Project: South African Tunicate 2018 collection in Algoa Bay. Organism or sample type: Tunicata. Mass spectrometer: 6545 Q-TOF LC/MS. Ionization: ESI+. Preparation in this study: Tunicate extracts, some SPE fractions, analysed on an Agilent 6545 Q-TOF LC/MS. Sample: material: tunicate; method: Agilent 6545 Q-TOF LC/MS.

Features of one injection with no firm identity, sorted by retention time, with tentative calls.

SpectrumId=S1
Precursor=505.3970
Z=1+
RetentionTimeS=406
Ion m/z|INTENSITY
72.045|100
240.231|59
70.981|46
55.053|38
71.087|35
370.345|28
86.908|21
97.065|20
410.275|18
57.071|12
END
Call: By mass alone: 97.065 C6H9O+, 72.045 C3H6NO+, 57.071 C4H9+. No confident formula. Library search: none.

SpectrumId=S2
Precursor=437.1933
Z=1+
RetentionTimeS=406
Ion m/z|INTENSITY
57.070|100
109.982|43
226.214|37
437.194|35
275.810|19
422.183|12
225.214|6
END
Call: Best ion formula, uncertain: C24H30NaO6+. A better scan would help confirm this.

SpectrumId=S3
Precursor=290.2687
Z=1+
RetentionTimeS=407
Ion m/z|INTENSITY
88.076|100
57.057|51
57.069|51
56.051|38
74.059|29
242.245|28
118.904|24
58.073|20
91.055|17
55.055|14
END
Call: Ion C16H36NO3+, likely [M+H]+ of C16H35NO3; structure open. Estimated probability 0.73.
Fragment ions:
55.055: C4H7+
57.069: C4H9+
74.059: C3H8NO+
88.076: C4H10NO+
91.055: C7H7+
Ranked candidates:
hydroxyhexadecanoate, CCCCCCCCCCCCCCC(O)C(=O)O as [M+NH4]+: 0.17
3-[2-hydroxydodecyl(methyl)amino]propane-1,2-diol, CCCCCCCCCCC(O)CN(C)CC(O)CO as [M+H]+: 0.04
none of these: 0.79

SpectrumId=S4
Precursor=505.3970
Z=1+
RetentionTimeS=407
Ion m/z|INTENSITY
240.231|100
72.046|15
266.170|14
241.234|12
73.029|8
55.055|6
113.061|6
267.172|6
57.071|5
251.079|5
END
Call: By mass alone: 73.029 C3H5O2+, 55.055 C4H7+. No confident formula. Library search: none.

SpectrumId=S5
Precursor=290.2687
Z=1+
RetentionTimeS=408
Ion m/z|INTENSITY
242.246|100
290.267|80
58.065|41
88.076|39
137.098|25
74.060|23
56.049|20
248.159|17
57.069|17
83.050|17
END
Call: Best ion formula, uncertain: C16H36NO3+. A better scan would help confirm this.

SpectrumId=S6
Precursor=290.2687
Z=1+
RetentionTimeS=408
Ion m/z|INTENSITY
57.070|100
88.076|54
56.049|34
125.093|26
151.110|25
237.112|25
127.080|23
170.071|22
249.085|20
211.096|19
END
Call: Ion C16H36NO3+, likely [M+H]+ of C16H35NO3; structure open. Estimated probability 0.81.
Fragment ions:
56.049: C3H6N+
57.070: C4H9+
88.076: C4H10NO+
Ranked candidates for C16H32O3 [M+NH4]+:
hydroxyhexadecanoate, CCCCCCCCCCCCCCC(O)C(=O)O: 0.11
none of these: 0.89

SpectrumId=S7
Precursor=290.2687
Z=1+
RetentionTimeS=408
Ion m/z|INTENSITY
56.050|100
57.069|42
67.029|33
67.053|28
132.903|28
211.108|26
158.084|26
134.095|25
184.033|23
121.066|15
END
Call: Best ion formula, uncertain: C16H36NO3+.

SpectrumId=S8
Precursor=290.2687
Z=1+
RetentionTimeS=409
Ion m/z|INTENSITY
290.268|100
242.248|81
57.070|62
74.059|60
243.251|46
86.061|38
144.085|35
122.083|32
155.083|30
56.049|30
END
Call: Ion C16H36NO3+, likely [M+H]+ of C16H35NO3; structure open.

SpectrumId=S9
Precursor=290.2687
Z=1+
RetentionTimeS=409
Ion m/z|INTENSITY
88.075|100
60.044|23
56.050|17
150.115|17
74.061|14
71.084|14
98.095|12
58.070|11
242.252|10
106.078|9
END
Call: Ion C16H36NO3+, likely [M+H]+ of C16H35NO3; structure open. Estimated probability 0.78.
Fragment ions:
56.050: C3H6N+
60.044: C2H6NO+
74.061: C3H8NO+
88.075: C4H10NO+
98.095: C6H12N+

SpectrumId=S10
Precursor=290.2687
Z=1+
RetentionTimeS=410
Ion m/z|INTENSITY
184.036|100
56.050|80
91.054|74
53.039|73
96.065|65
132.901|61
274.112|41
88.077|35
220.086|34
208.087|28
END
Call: Best ion formula, uncertain: C16H36NO3+. A better scan would help confirm this.

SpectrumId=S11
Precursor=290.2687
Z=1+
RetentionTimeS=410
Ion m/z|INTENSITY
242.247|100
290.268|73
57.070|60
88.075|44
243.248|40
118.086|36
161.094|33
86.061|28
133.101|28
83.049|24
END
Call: Best ion formula, uncertain: C16H36NO3+. Estimated probability 0.76.
Fragment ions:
57.070: C4H9+
83.049: C5H7O+
88.075: C4H10NO+
118.086: C5H12NO2+
133.101: C10H13+
242.247: C15H32NO+
290.268: C16H36NO3+ precursor

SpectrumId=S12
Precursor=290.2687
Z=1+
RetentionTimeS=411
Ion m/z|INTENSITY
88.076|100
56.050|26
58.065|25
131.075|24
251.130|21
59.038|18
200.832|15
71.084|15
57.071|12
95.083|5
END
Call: Best ion formula, uncertain: C16H36NO3+. A better scan would help confirm this. Estimated probability 0.74.
Fragment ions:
56.050: C3H6N+
58.065: C3H8N+
88.076: C4H10NO+

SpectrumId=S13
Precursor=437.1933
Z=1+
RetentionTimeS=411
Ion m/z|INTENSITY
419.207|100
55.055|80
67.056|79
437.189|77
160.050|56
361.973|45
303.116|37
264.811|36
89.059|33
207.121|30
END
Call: By mass alone: 89.059 C4H9O2+, 55.055 C4H7+. No confident formula. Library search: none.

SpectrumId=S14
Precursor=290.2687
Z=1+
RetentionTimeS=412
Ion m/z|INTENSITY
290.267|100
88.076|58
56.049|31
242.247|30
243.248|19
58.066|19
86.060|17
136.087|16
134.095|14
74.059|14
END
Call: The ion is C16H36NO3+. Estimated probability 0.91.
Fragment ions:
56.049: C3H6N+
58.066: C3H8N+
74.059: C3H8NO+
86.060: C4H8NO+
88.076: C4H10NO+
242.247: C15H32NO+
290.267: C16H36NO3+ precursor
Ranked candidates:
16-hydroxypalmitic acid, O=C(O)CCCCCCCCCCCCCCCO as [M+NH4]+: 0.30
1-[(2-hydroxy-3-octoxypropyl)amino]pentan-3-ol, CCCCCCCCOCC(O)CNCCC(O)CC as [M+H]+: 0.04
none of these: 0.66

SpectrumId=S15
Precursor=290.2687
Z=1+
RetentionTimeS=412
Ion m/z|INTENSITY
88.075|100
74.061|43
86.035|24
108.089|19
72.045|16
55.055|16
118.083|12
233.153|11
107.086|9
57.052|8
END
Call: Ion C16H36NO3+, likely [M+H]+ of C16H35NO3; structure open. Estimated probability 0.77.
Fragment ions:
55.055: C4H7+
72.045: C3H6NO+
88.075: C4H10NO+
107.086: C8H11+
Ranked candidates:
16-hydroxypalmitic acid, O=C(O)CCCCCCCCCCCCCCCO as [M+NH4]+: 0.11
2-[2-hydroxyethyl(3-nonoxypropyl)amino]ethanol, CCCCCCCCCOCCCN(CCO)CCO as [M+H]+: 0.05
N,N-bis(2-hydroxyethyl)dodecan-1-amine oxide, CCCCCCCCCCCC[N+]([O-])(CCO)CCO as [M+H]+: 0.04
none of these: 0.80

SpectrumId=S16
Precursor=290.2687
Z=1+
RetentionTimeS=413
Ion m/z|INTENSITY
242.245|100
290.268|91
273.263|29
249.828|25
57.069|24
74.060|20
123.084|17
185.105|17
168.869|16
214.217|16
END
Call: Ion C16H36NO3+, likely [M+H]+ of C16H35NO3; structure open. Much of the strong signal is not assigned to this ion.

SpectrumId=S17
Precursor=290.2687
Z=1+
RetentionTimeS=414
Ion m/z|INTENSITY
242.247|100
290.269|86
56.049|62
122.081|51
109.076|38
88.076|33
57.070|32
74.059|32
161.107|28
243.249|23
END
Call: Tentatively N,N-bis(2-hydroxyethyl)dodecan-1-amine oxide, CCCCCCCCCCCC[N+]([O-])(CCO)CCO or a related isomer (C16H35NO3, [M+H]+). Class: Organonitrogen compounds. Estimated probability 0.50.
Fragment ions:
56.049: C3H6N+
57.070: C4H9+
88.076: C4H10NO+
122.081: C4H12NO3+
242.247: C15H32NO+
290.269: C16H36NO3+ precursor
Ranked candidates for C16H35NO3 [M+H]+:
N,N-bis(2-hydroxyethyl)dodecan-1-amine oxide, CCCCCCCCCCCC[N+]([O-])(CCO)CCO: 0.29
none of these: 0.71

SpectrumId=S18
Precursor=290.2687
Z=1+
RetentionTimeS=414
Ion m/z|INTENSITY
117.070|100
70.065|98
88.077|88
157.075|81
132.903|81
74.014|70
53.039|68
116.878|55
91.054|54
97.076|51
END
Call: Best ion formula, uncertain: C16H36NO3+.

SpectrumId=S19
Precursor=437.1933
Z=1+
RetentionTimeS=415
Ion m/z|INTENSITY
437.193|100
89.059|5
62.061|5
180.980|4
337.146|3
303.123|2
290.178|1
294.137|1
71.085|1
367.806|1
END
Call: Best ion formula, uncertain: C24H30NaO6+. A better scan would help confirm this.

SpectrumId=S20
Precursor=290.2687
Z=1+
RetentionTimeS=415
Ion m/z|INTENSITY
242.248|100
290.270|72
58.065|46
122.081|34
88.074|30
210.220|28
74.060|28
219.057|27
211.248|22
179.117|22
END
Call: Ion C16H36NO3+, likely [M+H]+ of C16H35NO3; structure open. Estimated probability 0.79.
Fragment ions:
58.065: C3H8N+
74.060: C3H8NO+
122.081: C4H12NO3+
210.220: C14H28N+
242.248: C15H32NO+
290.270: C16H36NO3+ precursor

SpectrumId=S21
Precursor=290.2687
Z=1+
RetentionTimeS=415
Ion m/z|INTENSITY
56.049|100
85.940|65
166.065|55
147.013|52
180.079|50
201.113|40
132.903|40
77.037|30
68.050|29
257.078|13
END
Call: Best ion formula, uncertain: C16H36NO3+. A better scan would help confirm this. Much of the strong signal is not assigned to this ion.

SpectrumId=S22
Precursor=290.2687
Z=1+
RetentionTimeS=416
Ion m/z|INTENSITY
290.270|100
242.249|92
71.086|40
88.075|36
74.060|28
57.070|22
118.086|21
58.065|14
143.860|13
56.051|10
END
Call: Ion C16H36NO3+, likely [M+H]+ of C16H35NO3; structure open. Class: Organonitrogen compounds. Estimated probability 0.72.
Fragment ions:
57.070: C4H9+
58.065: C3H8N+
71.086: C5H11+
74.060: C3H8NO+
88.075: C4H10NO+
118.086: C5H12NO2+
242.249: C15H32NO+
290.270: C16H36NO3+ precursor
Ranked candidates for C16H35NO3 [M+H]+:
N,N-bis(2-hydroxyethyl)dodecan-1-amine oxide, CCCCCCCCCCCC[N+]([O-])(CCO)CCO: 0.36
none of these: 0.64

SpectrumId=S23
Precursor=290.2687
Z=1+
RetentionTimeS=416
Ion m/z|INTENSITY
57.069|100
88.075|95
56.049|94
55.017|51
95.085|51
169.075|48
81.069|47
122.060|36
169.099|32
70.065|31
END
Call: Best ion formula, uncertain: C16H36NO3+. Class: Fatty Acyls. Estimated probability 0.89.
Fragment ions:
55.017: C3H3O+
56.049: C3H6N+
57.069: C4H9+
70.065: C4H8N+
88.075: C4H10NO+
95.085: C7H11+
Ranked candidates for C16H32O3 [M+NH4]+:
16-hydroxypalmitic acid, O=C(O)CCCCCCCCCCCCCCCO: 0.30
Jalapinolic acid, CCCCCC(O)CCCCCCCCCC(=O)O: 0.03
9-hydroxyhexadecanoic acid, CCCCCCCC(O)CCCCCCCC(=O)O: 0.03
7-hydroxyhexadecanoic acid, CCCCCCCCCC(O)CCCCCC(=O)O: 0.03
none of these: 0.61

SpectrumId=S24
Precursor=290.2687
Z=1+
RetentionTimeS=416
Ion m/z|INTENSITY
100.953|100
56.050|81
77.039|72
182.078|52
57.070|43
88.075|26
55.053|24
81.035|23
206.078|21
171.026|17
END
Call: Best ion formula, uncertain: C16H36NO3+. A better scan would help confirm this.

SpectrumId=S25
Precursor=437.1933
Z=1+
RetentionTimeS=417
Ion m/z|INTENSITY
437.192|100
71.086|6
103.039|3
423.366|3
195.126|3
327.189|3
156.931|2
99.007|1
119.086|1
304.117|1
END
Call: Best ion formula, uncertain: C24H30NaO6+. A better scan would help confirm this.

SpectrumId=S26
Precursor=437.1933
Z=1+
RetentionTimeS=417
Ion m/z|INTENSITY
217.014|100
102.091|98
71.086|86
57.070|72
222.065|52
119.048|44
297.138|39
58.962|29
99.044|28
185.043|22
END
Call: Best ion formula, uncertain: C24H30NaO6+. A better scan would help confirm this.

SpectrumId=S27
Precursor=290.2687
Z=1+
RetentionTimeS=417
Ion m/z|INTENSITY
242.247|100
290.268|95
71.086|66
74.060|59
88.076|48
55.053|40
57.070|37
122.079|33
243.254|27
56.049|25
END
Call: Tentatively N,N-bis(2-hydroxyethyl)dodecan-1-amine oxide, CCCCCCCCCCCC[N+]([O-])(CCO)CCO or a related isomer (C16H35NO3, [M+H]+). Estimated probability 0.50.
Fragment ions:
56.049: C3H6N+
57.070: C4H9+
71.086: C5H11+
74.060: C3H8NO+
88.076: C4H10NO+
242.247: C15H32NO+
290.268: C16H36NO3+ precursor
Ranked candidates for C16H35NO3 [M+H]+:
N,N-bis(2-hydroxyethyl)dodecan-1-amine oxide, CCCCCCCCCCCC[N+]([O-])(CCO)CCO: 0.29
none of these: 0.71

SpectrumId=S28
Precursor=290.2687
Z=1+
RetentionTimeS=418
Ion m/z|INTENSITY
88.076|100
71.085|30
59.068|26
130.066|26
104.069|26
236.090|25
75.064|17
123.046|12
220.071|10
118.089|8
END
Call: Best ion formula, uncertain: C16H36NO3+.

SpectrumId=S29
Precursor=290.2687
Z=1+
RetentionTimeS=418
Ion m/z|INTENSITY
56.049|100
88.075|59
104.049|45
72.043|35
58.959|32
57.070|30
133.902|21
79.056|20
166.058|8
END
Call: Best ion formula, uncertain: C16H36NO3+. Estimated probability 0.80.
Fragment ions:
56.049: C3H6N+
57.070: C4H9+
88.075: C4H10NO+
Ranked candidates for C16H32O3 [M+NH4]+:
Hexadecanoic acid, 8-hydroxy-, (S)-, CCCCCCCCC(O)CCCCCCC(=O)O: 0.08
9-hydroxyhexadecanoic acid, CCCCCCCC(O)CCCCCCCC(=O)O: 0.04
none of these: 0.88

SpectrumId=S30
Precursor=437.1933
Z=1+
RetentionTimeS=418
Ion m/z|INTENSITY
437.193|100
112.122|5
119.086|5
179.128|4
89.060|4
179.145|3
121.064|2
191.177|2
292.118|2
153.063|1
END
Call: Best ion formula, uncertain: C24H30NaO6+. A better scan would help confirm this. Estimated probability 0.69.
Fragment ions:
119.086: C9H11+
179.128: C8H19O4+
437.193: C24H30NaO6+ precursor
Ranked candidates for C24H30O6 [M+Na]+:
Eplerenone, COC(=O)C1CC2=CC(=O)CCC2(C)C23OC2CC2(C)C(CCC24CCC(=O)O4)C13: 0.11
Dimethyldibenzylidene sorbitol, Cc1ccc(C2OC3COC(c4ccc(C)c(C)c4)OC3C(C(O)CO)O2)cc1C: 0.03
none of these: 0.86
